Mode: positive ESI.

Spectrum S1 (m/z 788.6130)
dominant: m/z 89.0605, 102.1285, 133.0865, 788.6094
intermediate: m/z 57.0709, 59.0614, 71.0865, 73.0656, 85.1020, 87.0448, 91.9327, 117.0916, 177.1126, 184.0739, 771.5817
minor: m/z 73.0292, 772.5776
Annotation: Tentative composition C40H86NO13+. (p = 0.64). Elutes at 5.6 min.
Fragment ions: 788.6094 C40H86NO13+ precursor; 772.5776 C39H82NO13+ (loss of CH4); 771.5817 C40H83O13+ (loss of NH3); 177.1126 C8H17O4+; 133.0865 C6H13O3+; 117.0916 C6H13O2+; 89.0605 C4H9O2+; 87.0448 C4H7O2+; 85.1020 C6H13+; 73.0656 C4H9O+; 73.0292 C3H5O2+; 71.0865 C5H11+; 57.0709 C4H9+

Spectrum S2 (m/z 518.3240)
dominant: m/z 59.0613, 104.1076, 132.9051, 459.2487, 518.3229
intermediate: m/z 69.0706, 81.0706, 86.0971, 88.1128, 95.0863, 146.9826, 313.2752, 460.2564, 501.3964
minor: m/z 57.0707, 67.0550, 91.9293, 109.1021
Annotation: Tentatively the lipid LPC 16:0 (C24H50NO7P, [M+Na]+). (p = 0.69). Elutes at 5.6 min.
Fragment ions: 518.3229 C24H50NNaO7P+ precursor; 459.2487 C21H41NaO7P+ (loss of C3H9N); 313.2752 C19H37O3+; 146.9826 C2H5NaO4P+; 109.1021 C8H13+; 104.1076 C5H14NO+; 95.0863 C7H11+; 88.1128 C5H14N+; 86.0971 C5H12N+; 81.0706 C6H9+; 69.0706 C5H9+; 67.0550 C5H7+; 57.0707 C4H9+

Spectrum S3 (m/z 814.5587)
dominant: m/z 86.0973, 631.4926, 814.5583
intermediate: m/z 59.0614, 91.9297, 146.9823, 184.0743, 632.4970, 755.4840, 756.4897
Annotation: Likely the lipid PC 34:1;O2 (C42H82NO10P, [M+Na]+). (p = 0.79). Elutes at 5.6 min.
Fragment ions: 814.5583 C42H82NNaO10P+ precursor; 755.4840 C39H73NaO10P+ (loss of C3H9N); 146.9823 C2H5NaO4P+; 86.0973 C5H12N+

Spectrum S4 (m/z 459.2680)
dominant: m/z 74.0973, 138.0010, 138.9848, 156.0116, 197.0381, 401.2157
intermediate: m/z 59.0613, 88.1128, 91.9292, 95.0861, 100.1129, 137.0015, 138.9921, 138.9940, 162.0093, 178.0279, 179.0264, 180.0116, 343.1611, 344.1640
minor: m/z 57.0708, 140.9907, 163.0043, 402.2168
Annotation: By mass alone: 100.1129 C6H14N+, 95.0861 C7H11+, 88.1128 C5H14N+, 74.0973 C4H12N+, 59.0613 C2H7N2+. Formula: undetermined. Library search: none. Elutes at 5.5 min.

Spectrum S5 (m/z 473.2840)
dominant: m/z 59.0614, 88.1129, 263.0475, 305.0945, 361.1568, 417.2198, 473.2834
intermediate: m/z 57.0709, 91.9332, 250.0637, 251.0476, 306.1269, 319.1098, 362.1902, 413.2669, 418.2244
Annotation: Mass differences fit C2H4O2 to 413.2669. By mass alone: 88.1129 C5H14N+, 59.0614 C2H7N2+, 57.0709 C4H9+. Formula: undetermined. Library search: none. Elutes at 5.7 min.

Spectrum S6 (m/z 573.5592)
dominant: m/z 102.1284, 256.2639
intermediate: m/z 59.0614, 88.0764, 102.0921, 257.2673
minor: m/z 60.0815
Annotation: By mass alone: 102.1284 C6H16N+, 88.0764 C4H10NO+, 59.0614 C2H7N2+. Ranked ion formulas (unconfirmed): C34H73N2O4+ 0.11. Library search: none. Elutes at 5.7 min.

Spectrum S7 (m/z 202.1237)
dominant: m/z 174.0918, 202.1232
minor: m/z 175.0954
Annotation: Tentatively 6-ethoxy-2,4-dimethylquinoline, CCOc1ccc2nc(C)cc(C)c2c1 (C13H15NO, [M+H]+). Class: Quinolines and derivatives. (p = 0.67). Elutes at 5.7 min.
Ranked candidates for C13H15NO [M+H]+: 0.67 6-ethoxy-2,4-dimethylquinoline, CCOc1ccc2nc(C)cc(C)c2c1; 0.33 other
Fragment ions: 202.1232 C13H16NO+ precursor; 174.0918 C11H12NO+ (loss of C2H4)

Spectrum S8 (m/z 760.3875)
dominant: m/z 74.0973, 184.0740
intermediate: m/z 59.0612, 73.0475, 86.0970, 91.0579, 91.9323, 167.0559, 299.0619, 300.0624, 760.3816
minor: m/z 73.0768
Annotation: By mass alone: 86.0970 C5H12N+, 74.0973 C4H12N+, 59.0612 C2H7N2+. Formula: undetermined. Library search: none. Elutes at 5.5 min.

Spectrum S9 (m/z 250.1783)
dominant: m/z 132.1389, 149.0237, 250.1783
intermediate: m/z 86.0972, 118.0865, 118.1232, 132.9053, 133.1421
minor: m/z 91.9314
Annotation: Likely formula C13H25NO2 ([M+Na]+, ion C13H25NNaO2+). This ion alone may not settle the call. (p = 0.76). Elutes at 5.6 min.
Fragment ions: 250.1783 C13H25NNaO2+ precursor; 132.1389 C7H18NO+ (loss of C6H7NaO); 118.1232 C6H16NO+ (loss of C7H9NaO); 118.0865 C5H12NO2+ (loss of C8H13Na); 86.0972 C5H12N+ (loss of C8H13NaO2)

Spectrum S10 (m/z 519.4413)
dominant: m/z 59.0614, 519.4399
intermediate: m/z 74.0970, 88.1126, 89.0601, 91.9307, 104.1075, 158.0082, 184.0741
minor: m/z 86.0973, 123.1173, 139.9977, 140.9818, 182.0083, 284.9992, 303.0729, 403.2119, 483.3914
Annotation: Composition C31H60NaO4+; not identified further. This ion alone may not settle the call. Some main peaks are unassigned, so the spectrum may be mixed. Elutes at 5.7 min.

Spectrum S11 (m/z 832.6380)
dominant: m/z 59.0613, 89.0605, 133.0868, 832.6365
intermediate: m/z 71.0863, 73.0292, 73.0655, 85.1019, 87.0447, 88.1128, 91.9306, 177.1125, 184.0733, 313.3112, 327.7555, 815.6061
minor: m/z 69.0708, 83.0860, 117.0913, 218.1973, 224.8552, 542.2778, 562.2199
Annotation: Likely CCCCCCCCCCCCCCCCOCCOCCOCCOCCOCCOCCOCCOCCOCCOCCOCCOCCOCCO or a close isomer (C42H86O14, [M+NH4]+). (p = 0.74). Elutes at 5.5 min.
Ranked candidates for C42H86O14 [M+NH4]+: 0.74 CCCCCCCCCCCCCCCCOCCOCCOCCOCCOCCOCCOCCOCCOCCOCCOCCOCCOCCO; 0.26 other
Fragment ions: 832.6365 C42H90NO14+ precursor; 313.3112 C20H41O2+; 177.1125 C8H17O4+; 133.0868 C6H13O3+; 117.0913 C6H13O2+; 89.0605 C4H9O2+; 87.0447 C4H7O2+; 85.1019 C6H13+; 83.0860 C6H11+; 73.0655 C4H9O+; 73.0292 C3H5O2+; 71.0863 C5H11+; 69.0708 C5H9+

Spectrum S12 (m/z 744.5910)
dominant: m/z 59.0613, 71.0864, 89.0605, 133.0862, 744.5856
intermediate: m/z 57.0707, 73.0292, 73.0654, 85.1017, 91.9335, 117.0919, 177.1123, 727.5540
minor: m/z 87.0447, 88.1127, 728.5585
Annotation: By mass alone: 89.0605 C4H9O2+, 85.1017 C6H13+, 73.0292 C3H5O2+, 71.0864 C5H11+, 59.0613 C2H7N2+, 57.0707 C4H9+. Formula: undetermined. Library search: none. Elutes at 5.7 min.

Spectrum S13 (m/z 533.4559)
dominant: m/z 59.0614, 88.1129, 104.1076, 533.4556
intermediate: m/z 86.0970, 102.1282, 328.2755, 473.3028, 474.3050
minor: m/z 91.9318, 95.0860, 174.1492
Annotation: Composition C32H62NaO4+; not identified further. This ion alone may not settle the call. Some main peaks are unassigned, so the spectrum may be mixed. Elutes at 5.6 min.

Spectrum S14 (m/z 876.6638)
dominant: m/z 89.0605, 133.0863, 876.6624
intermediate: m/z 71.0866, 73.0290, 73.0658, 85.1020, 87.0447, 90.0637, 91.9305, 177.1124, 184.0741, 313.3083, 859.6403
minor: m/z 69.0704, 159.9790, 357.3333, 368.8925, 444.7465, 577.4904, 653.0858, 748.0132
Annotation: Likely CCCCCCCCCCCCCCCCOCCOCCOCCOCCOCCOCCOCCOCCOCCOCCOCCOCCOCCOCCO or a close isomer (C44H90O15, [M+NH4]+). (p = 0.71). Elutes at 5.5 min.
Ranked candidates for C44H90O15 [M+NH4]+: 0.71 CCCCCCCCCCCCCCCCOCCOCCOCCOCCOCCOCCOCCOCCOCCOCCOCCOCCOCCOCCO; 0.29 other
Fragment ions: 876.6624 C44H94NO15+ precursor; 859.6403 C44H91O15+ (loss of NH3); 177.1124 C8H17O4+; 133.0863 C6H13O3+; 89.0605 C4H9O2+; 87.0447 C4H7O2+; 85.1020 C6H13+; 73.0658 C4H9O+; 73.0290 C3H5O2+; 71.0866 C5H11+; 69.0704 C5H9+

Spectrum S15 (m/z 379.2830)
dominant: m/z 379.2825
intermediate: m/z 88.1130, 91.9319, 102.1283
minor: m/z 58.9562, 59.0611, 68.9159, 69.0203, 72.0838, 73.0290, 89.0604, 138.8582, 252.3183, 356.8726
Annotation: By mass alone: 102.1283 C6H16N+, 89.0604 C4H9O2+, 88.1130 C5H14N+, 73.0290 C3H5O2+, 59.0611 C2H7N2+. Formula: undetermined. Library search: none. Elutes at 5.6 min.

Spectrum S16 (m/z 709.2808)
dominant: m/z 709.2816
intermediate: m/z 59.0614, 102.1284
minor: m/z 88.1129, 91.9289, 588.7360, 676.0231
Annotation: By mass alone: 102.1284 C6H16N+, 88.1129 C5H14N+, 59.0614 C2H7N2+. Formula: undetermined. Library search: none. Elutes at 5.6 min.

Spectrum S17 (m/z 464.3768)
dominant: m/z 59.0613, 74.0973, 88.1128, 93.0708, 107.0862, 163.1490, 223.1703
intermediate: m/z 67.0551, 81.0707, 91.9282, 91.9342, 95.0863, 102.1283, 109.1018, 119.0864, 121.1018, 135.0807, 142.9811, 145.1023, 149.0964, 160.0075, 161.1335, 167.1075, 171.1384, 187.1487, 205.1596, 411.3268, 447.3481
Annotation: Tentative composition C28H50NO4+. This scan alone may not settle the call. (p = 0.77). Elutes at 5.7 min.
Fragment ions: 447.3481 C28H47O4+ (loss of NH3); 411.3268 C28H43O2+ (loss of 2 H2O + NH3); 223.1703 C14H23O2+; 205.1596 C14H21O+; 187.1487 C14H19+; 171.1384 C10H19O2+; 167.1075 C10H15O2+; 163.1490 C12H19+; 161.1335 C12H17+; 149.0964 C10H13O+; 145.1023 C11H13+; 135.0807 C9H11O+; 121.1018 C9H13+; 119.0864 C9H11+; 109.1018 C8H13+; 107.0862 C8H11+; 102.1283 C6H16N+; 95.0863 C7H11+; 93.0708 C7H9+; 88.1128 C5H14N+; 81.0707 C6H9+; 74.0973 C4H12N+; 67.0551 C5H7+

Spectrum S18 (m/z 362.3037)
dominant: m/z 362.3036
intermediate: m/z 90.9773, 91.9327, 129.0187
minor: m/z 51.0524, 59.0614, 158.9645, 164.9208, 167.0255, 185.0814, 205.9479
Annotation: Composition C21H41NNaO2+; not identified further. This ion alone may not settle the call. Elutes at 5.6 min.

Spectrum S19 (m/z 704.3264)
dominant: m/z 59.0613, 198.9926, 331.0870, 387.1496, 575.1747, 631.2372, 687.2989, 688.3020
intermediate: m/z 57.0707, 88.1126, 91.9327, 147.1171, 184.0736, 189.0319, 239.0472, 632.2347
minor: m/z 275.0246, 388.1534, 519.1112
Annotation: Mass differences fit NH3 to 687.2989. Ranked ion formulas (unconfirmed): C38H44F2N5O6+ 0.84. Under C38H44F2N5O6+: peaks explained: 687.2989 C38H41F2N4O6+, 632.2347 C33H32F2N5O6+, 631.2372 C34H33F2N4O6+, 575.1747 C30H25F2N4O6+, 519.1112 C26H17F2N4O6+, 147.1171 C11H15+, 88.1126 C5H14N+, 59.0613 C2H7N2+, 57.0707 C4H9+. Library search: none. Elutes at 5.6 min.

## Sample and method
Species: Homo sapiens
Instrument: Q-Exactive
Preparation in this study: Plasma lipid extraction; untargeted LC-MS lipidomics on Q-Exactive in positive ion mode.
Material: plasma
Method: positive mode LC-MS, Q-Exactive
Clinical group: normal control
Dataset: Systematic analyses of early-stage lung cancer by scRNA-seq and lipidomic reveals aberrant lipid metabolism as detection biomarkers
